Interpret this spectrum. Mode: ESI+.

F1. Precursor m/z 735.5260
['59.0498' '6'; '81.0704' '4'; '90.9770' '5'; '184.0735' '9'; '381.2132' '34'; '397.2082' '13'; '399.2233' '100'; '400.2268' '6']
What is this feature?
By mass alone: 59.0498 C3H7O+. Candidate ion formulas, none certain: C40H71N4O8+ (96% of fragment height). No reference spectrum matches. Observed at 2483 s.

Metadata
Sample origin: Bathymodiolus azoricus
Acquired on: Q Exactive
Preparation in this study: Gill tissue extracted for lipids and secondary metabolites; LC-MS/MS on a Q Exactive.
Material: gill tissue
Title: Bathymodiolus comp
MassIVE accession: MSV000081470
